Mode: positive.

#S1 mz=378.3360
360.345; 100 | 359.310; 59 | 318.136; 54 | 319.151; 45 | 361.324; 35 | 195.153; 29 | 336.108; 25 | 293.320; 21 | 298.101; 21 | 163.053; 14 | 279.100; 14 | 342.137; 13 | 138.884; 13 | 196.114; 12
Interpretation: The ion is C22H45NNaO2+. This ion alone may not settle the call. Some main peaks are unassigned, so the spectrum may be mixed. Elutes at 1777 s.

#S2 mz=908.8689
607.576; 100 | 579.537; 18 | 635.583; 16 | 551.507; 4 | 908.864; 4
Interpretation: The ion is C57H114NO6+. A better scan would help confirm this. Elutes at 1778 s.

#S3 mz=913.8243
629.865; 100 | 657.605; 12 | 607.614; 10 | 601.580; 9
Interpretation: The ion is C57H110NaO6+. A better scan would help confirm this. Some main peaks are unassigned, so the spectrum may be mixed. Elutes at 1779 s.

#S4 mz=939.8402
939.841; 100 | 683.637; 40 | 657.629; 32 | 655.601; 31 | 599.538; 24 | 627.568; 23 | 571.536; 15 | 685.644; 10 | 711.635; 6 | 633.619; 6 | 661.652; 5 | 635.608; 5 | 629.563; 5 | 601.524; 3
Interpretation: Best ion formula, uncertain: C59H112NaO6+. A better scan would help confirm this. Elutes at 1780 s.

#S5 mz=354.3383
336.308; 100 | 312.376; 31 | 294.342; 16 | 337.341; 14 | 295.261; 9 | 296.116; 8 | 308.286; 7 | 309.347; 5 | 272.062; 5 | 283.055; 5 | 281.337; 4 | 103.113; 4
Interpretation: Best ion formula, uncertain: C22H44NO2+. A better scan would help confirm this. Some main peaks are unassigned, so the spectrum may be mixed. Elutes at 1783 s.

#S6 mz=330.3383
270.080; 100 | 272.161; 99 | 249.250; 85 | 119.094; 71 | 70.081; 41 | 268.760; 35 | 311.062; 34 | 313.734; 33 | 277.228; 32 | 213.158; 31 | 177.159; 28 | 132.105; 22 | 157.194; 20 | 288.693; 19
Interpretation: Best ion formula, uncertain: C20H44NO2+. Some main peaks are unassigned, so the spectrum may be mixed. Elutes at 1784 s.

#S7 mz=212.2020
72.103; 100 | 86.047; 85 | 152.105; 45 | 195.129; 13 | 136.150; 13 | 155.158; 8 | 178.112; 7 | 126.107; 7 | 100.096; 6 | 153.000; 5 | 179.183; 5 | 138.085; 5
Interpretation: Best ion formula, uncertain: C13H26NO+. Some main peaks are unassigned, so the spectrum may be mixed. Elutes at 1784 s.

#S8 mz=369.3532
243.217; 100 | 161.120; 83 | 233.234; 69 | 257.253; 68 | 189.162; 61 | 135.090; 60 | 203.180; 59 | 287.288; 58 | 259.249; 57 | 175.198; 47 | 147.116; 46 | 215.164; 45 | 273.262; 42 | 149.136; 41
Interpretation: The ion is C27H45+. A better scan would help confirm this. Some main peaks are unassigned, so the spectrum may be mixed. Elutes at 1785 s.

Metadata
Organism: Homo sapiens
Mass spectrometer: LTQ Orbitrap Velos
Sample: time: 48 h; material: cells; strain: HEK293T; treatment: viral protein NSP8 plasmid
Project: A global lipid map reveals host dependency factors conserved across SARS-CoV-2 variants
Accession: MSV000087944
